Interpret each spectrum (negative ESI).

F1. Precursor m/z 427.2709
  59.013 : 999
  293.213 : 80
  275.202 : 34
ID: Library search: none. Tentative formulas, best first: C24H35N4O3- (score 0.29, explains 94%). Collision energy 27.5.

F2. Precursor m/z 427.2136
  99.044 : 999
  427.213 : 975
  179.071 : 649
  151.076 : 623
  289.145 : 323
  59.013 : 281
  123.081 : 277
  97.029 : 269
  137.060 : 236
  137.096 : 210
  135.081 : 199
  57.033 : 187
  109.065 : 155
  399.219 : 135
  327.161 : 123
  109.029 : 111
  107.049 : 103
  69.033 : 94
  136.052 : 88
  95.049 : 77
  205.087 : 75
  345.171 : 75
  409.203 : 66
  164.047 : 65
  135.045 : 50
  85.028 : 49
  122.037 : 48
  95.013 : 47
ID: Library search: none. Tentative formulas, best first: C26H27N4O2- (score 0.32, explains 91%). Precursor loses CO to 399.219. Collision energy 27.5.

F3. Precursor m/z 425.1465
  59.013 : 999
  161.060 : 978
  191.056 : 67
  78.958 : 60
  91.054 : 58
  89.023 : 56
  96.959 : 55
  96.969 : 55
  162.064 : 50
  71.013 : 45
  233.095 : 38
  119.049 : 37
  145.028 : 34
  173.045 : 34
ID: Ion formula probably C20H25O10-. Collision energy 27.5.

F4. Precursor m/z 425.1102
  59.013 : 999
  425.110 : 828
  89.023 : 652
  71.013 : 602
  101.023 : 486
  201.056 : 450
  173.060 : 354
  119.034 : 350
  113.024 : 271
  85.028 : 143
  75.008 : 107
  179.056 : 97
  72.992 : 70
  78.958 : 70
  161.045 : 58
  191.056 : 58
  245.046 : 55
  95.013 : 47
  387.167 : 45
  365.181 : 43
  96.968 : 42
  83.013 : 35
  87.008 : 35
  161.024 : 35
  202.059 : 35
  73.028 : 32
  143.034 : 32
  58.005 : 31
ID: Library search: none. Tentative formulas, best first: C20H17N4O7- (score 0.33, explains 87%). Collision energy 27.5.

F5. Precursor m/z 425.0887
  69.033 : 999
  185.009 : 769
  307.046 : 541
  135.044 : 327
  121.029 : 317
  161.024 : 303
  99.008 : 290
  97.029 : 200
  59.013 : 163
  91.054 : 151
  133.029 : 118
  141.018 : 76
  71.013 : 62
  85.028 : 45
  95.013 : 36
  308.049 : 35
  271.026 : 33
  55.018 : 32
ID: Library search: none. No formula scored well. Collision energy 27.5.

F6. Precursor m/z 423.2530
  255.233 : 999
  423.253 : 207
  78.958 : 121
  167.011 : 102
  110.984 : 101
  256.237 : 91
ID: [M-H]- of C20H41O7P; a weak lead is CCCCCCCCCCCCCCCC(=O)OCC(O)COP(=O)(O)OC or something close to it. (p = 0.56). Collision energy 27.5.
Peak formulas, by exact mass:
  423.253 C20H40O7P- (precursor)
  255.233 C16H31O2-
  167.011 C4H8O5P-
Possible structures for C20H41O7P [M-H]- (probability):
  CCCCCCCCCCCCCCCC(=O)OCC(O)COP(=O)(O)OC, p=0.56
  CCCCCCCCCCCCCCCC(=O)OC(CO)COP(=O)(O)OC (in silico), p=0.04
  (2-methoxy-3-phosphonooxypropyl) hexadecanoate, CCCCCCCCCCCCCCCC(=O)OCC(COP(=O)(O)O)OC, p=0.04
  other, p=0.36

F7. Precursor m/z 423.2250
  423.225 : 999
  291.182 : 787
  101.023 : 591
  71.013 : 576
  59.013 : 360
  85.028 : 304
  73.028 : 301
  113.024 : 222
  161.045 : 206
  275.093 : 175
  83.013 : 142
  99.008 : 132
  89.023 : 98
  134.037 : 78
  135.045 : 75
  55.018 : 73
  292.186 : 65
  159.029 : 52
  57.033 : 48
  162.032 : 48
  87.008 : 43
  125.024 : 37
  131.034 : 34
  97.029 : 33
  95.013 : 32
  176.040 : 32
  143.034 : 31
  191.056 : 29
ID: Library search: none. Tentative formulas, best first: C20H31N4O6- (score 0.18, explains 97%). Collision energy 27.5.

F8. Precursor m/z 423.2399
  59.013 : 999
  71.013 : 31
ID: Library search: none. Tentative formulas, best first: C24H31N4O3- (score 0.54, explains 100%). Top candidate: [M-H]- of C24H32N4O3. Collision energy 27.5.

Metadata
Study organism: Solidago canadensis
Acquired on: Q Exactive
Dataset: Reference metabolome of Solidago canadensis, several tissues, redundant spectra removed
